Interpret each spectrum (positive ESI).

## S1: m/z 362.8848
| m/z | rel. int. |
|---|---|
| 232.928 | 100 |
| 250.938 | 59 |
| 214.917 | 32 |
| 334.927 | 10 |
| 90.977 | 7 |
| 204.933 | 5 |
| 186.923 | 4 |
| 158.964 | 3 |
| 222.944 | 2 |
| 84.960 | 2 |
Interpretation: Reads as inorganic or metal-containing ion. RT = 33 s

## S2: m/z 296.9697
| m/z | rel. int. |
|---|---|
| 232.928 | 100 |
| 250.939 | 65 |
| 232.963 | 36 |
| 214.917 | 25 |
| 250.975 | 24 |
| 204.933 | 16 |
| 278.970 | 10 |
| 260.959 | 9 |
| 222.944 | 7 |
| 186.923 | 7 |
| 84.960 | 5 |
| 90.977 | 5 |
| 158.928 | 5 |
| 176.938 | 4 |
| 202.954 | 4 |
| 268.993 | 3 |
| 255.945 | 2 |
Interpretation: Reads as inorganic or metal-containing ion. RT = 34 s

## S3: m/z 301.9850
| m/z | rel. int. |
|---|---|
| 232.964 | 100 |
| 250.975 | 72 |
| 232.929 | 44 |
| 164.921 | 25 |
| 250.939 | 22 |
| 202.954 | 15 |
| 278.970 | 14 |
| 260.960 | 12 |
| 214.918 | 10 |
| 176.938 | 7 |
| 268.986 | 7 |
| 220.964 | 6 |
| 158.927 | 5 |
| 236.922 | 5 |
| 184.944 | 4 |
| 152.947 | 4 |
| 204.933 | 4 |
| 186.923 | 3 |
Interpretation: Reads as inorganic or metal-containing ion. RT = 34 s

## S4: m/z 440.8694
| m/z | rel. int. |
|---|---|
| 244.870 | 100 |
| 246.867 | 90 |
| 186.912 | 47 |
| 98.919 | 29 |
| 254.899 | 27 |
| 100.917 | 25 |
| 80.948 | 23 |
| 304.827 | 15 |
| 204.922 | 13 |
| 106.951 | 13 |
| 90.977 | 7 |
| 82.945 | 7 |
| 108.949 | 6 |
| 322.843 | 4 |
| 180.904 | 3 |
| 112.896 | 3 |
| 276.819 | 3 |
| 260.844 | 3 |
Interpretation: Reads as inorganic or metal-containing ion. RT = 35 s

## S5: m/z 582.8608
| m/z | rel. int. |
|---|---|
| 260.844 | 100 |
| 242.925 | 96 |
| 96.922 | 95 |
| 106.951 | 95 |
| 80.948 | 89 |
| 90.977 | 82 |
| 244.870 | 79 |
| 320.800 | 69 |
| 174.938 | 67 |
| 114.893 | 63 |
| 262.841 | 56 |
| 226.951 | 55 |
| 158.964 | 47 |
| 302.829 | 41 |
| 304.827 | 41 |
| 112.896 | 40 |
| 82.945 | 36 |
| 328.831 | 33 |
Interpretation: Reads as inorganic or metal-containing ion. RT = 35 s

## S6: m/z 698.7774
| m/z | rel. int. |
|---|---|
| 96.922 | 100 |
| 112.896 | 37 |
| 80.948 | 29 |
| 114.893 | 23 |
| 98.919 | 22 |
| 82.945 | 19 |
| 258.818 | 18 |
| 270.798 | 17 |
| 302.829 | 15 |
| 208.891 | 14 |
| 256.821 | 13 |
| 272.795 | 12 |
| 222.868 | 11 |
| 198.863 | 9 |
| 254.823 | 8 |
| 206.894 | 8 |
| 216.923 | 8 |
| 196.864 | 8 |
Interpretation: Reads as inorganic or metal-containing ion. RT = 36 s

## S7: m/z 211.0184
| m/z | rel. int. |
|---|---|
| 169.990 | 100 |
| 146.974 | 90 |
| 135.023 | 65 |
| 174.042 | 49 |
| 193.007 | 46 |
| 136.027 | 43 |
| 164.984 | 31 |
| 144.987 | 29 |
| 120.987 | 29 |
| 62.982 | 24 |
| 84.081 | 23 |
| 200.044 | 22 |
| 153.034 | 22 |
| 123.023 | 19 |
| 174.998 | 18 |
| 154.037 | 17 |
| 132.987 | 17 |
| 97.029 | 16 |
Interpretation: Mass differences fit 2 H2O to 174.998. Low-mass fragments fit 97.029 C5H5O2+. RT = 40 s

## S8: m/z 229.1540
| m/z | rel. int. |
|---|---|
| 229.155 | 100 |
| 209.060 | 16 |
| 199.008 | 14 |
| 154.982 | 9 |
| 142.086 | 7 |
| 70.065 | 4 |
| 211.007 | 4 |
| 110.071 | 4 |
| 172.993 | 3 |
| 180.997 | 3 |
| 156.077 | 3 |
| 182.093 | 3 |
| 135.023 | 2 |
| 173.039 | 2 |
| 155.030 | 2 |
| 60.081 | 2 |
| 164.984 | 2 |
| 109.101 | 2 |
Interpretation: Best ion formula, uncertain: C11H21N2O3+. This ion alone may not settle the call. RT = 43 s

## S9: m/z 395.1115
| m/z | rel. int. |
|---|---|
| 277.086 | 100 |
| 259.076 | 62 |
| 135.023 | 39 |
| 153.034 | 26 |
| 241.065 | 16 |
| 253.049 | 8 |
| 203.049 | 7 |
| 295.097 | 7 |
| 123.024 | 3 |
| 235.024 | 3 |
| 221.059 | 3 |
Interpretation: Tentative formulas, best first: C22H19O7+ (score 0.90, explains 79%). Under C22H19O7+: fragments: 295.097 C18H15O4+, 277.086 C18H13O3+, 259.076 C18H11O2+, 253.049 C15H9O4+. RT = 88 s

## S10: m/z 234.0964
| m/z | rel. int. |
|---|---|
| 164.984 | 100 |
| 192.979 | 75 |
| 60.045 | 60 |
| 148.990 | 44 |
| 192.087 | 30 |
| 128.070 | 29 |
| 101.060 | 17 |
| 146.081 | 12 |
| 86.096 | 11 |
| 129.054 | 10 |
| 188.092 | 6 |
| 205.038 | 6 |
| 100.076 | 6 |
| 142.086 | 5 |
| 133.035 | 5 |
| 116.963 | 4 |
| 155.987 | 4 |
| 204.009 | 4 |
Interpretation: Likely formula C9H15NO6 ([M+H]+, ion C9H16NO6+). Some main peaks are unassigned, so the spectrum may be mixed. RT = 89 s

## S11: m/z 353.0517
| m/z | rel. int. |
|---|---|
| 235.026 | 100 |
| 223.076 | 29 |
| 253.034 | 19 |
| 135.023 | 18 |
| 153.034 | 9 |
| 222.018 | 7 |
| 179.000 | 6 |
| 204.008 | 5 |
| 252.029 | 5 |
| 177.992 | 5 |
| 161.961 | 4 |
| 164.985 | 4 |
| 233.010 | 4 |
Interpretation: Tentative formulas, best first: C14H14N2O7P+ (score 0.78, explains 85%). If right, neutral C14H13N2O7P, [M+H]+. RT = 93 s

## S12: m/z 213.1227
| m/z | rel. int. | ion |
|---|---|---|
| 70.065 | 100 | C4H8N+ |
| 213.123 | 48 | C10H17N2O3+ (precursor) |
| 116.070 | 33 | C5H10NO2+ (C5H7NO lost) |
| 149.012 | 32 |  |
| 131.002 | 20 |  |
| 171.063 | 13 |  |
| 149.940 | 10 |  |
| 167.023 | 7 |  |
| 131.930 | 7 |  |
| 112.991 | 5 |  |
| 75.044 | 5 | C3H7O2+ |
| 57.034 | 4 | C3H5O+ |
| 119.036 | 4 |  |
| 95.086 | 2 |  |
| 113.964 | 2 |  |
| 107.085 | 2 |  |
Interpretation: Best ion formula, uncertain: C10H17N2O3+. May be an in-source fragment. RT = 94 s

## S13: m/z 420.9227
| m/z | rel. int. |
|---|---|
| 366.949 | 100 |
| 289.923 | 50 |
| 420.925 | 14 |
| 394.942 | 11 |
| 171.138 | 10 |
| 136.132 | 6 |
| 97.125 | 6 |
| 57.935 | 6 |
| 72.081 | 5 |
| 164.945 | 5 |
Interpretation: Reads as inorganic or metal-containing ion. RT = 118 s

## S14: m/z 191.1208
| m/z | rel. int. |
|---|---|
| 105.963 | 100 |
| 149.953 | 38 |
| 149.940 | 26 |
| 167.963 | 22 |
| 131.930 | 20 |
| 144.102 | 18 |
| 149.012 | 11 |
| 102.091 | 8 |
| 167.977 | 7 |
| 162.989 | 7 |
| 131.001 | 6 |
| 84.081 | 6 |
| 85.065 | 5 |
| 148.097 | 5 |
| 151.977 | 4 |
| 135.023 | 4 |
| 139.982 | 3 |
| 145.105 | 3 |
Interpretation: Reads as inorganic or metal-containing ion. RT = 126 s

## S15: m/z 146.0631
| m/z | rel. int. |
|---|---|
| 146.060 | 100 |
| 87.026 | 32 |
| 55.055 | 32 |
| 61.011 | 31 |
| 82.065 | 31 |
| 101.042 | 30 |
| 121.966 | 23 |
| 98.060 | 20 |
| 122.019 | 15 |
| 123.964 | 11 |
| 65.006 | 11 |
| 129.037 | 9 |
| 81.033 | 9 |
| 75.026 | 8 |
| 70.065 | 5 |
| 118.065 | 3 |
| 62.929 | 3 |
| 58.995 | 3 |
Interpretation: Tentative formulas, best first: C6H12NOS+ (score 0.77, explains 70%). Under C6H12NOS+: peaks explained: 129.037 C6H9OS+, 101.042 C5H9S+, 98.060 C5H8NO+, 87.026 C4H7S+, 82.065 C5H8N+, 81.033 C5H5O+, 75.026 C3H7S+, 70.065 C4H8N+, 65.006 CH5OS+, 61.011 C2H5S+, 58.995 C2H3S+, 55.055 C4H7+. Mass differences fit NH3 to 129.037, CH3NO to 101.042, CH4S to 98.060. RT = 127 s

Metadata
Species: Nasua nasua
MS platform: Q Exactive
Study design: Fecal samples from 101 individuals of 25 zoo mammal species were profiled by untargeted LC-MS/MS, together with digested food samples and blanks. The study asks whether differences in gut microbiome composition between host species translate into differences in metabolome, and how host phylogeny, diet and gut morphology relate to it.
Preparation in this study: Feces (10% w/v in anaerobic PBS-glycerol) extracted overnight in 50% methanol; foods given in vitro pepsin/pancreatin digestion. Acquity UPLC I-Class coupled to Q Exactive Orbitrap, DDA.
Extract: 50% methanol
Method: LC-MS/MS, Q Exactive, DDA
Material: feces
Data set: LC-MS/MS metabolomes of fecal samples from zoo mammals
